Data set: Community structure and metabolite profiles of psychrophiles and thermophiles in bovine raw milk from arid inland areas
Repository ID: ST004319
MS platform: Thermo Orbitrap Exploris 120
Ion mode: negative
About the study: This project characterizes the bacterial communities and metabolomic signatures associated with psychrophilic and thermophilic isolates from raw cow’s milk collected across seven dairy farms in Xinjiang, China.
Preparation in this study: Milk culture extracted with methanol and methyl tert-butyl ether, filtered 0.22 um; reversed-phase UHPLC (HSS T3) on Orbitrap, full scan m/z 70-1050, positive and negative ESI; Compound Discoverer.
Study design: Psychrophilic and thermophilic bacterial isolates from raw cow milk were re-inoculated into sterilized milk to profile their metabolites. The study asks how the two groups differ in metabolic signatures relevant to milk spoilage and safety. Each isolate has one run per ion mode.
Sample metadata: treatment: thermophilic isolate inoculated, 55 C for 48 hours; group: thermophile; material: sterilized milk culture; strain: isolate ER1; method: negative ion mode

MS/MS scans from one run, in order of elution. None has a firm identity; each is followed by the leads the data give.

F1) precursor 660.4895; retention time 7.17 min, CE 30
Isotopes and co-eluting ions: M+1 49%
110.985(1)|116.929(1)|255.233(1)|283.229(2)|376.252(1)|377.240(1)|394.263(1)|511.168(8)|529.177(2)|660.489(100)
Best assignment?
Best ion formula, uncertain: C36H70NO7S-. This ion alone may not settle the call.

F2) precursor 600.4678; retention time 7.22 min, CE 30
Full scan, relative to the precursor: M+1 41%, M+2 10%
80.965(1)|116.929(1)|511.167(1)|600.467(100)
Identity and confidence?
Ion C34H66NO5S-, likely [M-H]- of C34H67NO5S; structure open. Likely class: Fatty Acyls. This scan alone may not settle the call. (p = 0.92).
Assigned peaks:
600.467: C34H66NO5S- precursor
80.965: HO3S-

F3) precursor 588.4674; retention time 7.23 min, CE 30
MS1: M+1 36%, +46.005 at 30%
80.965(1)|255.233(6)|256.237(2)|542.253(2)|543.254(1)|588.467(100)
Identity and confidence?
Best ion formula, uncertain: C33H66NO5S-. (p = 0.58).
Assigned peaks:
588.467: C33H66NO5S- precursor
255.233: C16H31O2-
80.965: HO3S-

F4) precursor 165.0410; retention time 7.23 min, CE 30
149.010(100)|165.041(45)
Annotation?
Candidate ion formulas, none certain: C6H13OS2- (score 0.36, explains 81%).

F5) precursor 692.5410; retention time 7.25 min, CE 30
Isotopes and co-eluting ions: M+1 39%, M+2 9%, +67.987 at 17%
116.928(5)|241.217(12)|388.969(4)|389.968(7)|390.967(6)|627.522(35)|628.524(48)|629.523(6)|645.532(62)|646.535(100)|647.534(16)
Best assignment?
Reads as inorganic or metal-containing ion. (p = 0.80)

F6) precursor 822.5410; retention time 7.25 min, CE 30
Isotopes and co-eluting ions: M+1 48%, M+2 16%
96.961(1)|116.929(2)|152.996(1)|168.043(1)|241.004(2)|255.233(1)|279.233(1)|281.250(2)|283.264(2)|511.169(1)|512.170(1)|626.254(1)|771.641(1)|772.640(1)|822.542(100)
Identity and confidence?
Likely the lipid SHexCer 36:1;O3 (C42H81NO12S, [M-H]-).

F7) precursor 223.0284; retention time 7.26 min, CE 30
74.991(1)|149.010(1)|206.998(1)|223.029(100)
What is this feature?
Best ion formula, uncertain: C7H11O6S-. This scan alone may not settle the call. (p = 0.84).
Assigned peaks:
223.029: C7H11O6S- precursor
206.998: C6H7O6S- loss of CH4
149.010: C4H5O6- loss of C3H6S
74.991: C2H3OS-

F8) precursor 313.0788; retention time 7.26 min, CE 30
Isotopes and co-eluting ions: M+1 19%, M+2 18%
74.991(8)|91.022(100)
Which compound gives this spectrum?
Candidate ion formulas, none certain: C11H21O6S2- (score 0.36, explains 80%); C12H14FN4O3S- (score 0.14, explains 87%).

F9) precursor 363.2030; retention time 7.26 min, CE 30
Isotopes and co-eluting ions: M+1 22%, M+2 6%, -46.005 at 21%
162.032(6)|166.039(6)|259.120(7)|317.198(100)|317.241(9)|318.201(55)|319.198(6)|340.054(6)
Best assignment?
Ion formula C17H31O8-; adduct and structure open. This scan alone may not settle the call. (p = 0.95).
Assigned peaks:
317.198: C16H29O6- loss of CH2O2
259.120: C12H19O6-

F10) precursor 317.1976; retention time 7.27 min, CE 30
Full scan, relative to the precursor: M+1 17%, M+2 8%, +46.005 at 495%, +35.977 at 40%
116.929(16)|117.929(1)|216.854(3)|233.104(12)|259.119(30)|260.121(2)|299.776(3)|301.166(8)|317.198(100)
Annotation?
Best ion formula, uncertain: C16H29O6-. This ion alone may not settle the call. (p = 0.71).
Assigned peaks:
317.198: C16H29O6- precursor
301.166: C15H25O6- loss of CH4
259.119: C12H19O6- loss of C4H10
233.104: C10H17O6- loss of C6H12

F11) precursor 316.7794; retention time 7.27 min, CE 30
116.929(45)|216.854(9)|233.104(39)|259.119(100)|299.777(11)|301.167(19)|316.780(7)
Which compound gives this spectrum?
Reads as inorganic or metal-containing ion. This scan alone may not settle the call. (p = 0.78) The spectrum may be mixed.

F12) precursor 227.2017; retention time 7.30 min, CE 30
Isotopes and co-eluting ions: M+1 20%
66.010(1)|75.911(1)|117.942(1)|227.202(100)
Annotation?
Best ion formula, uncertain: C14H27O2-.

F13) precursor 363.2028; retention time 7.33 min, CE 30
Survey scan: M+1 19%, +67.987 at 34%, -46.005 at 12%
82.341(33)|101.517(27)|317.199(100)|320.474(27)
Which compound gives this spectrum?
Ion formula C17H31O8-; adduct and structure open. This scan alone may not settle the call. (p = 0.95).
Assigned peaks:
317.199: C16H29O6- loss of CH2O2

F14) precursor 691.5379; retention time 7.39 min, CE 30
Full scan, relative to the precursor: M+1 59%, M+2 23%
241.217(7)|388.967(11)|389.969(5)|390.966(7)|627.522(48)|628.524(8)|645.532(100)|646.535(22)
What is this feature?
Reads as inorganic or metal-containing ion. (p = 0.80)

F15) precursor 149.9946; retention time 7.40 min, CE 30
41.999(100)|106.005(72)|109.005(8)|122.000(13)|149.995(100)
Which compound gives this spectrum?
Ion C5N3O3-, likely [M-H]- of C5HN3O3; structure open.

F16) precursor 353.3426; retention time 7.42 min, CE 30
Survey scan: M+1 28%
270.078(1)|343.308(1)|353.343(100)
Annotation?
Best ion formula, uncertain: C23H45O2-. Possibly formed in the source.

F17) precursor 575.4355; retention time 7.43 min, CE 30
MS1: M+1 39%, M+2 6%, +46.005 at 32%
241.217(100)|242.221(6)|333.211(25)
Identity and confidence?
Candidate ion formulas, none certain: C34H60N2O3P- (score 0.76, explains 72%). Top candidate: [M-H]- of C34H61N2O3P.

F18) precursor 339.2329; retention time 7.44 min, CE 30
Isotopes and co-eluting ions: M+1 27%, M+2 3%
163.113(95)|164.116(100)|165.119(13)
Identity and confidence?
Likely 2,2`-Methylenebis(6-tert-butyl-p-cresol), Cc1cc(Cc2cc(C)cc(C(C)(C)C)c2O)c(O)c(C(C)(C)C)c1 (C23H32O2, [M-H]-). Much of the strong signal is not assigned to this ion.

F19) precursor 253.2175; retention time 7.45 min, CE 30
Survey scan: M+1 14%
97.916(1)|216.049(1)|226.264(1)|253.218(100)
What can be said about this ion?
Best ion formula, uncertain: C16H29O2-.

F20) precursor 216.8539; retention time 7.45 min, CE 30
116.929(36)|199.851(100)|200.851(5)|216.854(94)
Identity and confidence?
Reads as inorganic or metal-containing ion. (p = 0.80)

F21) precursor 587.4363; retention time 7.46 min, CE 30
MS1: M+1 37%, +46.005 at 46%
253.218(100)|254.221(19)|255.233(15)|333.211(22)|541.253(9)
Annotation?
Best ion formula, uncertain: C36H59O6-. This ion alone may not settle the call. (p = 0.75).
Assigned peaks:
255.233: C16H31O2-
253.218: C16H29O2-

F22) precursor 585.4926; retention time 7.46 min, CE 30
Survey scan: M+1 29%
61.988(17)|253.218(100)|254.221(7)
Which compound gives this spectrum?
Candidate ion formulas, none certain: C38H65O4- (score 0.09, explains 49%).

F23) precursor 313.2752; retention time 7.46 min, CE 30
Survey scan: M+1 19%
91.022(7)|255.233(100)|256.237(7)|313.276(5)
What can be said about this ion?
A weak lead: FA 19:0;O, C19H38O3, [M-H]-. (p = 0.51).
Assigned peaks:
313.276: C19H37O3- precursor
255.233: C16H31O2- loss of C3H6O

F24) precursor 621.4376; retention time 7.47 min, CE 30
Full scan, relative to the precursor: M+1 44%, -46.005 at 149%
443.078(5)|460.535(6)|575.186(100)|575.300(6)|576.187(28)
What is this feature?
Best ion formula, uncertain: C36H61O8-. Much of the strong signal is not assigned to this ion.

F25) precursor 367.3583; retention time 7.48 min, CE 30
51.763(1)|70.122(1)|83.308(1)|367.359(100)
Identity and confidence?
Best ion formula, uncertain: C24H47O2-. This scan alone may not settle the call. The spectrum may be mixed.
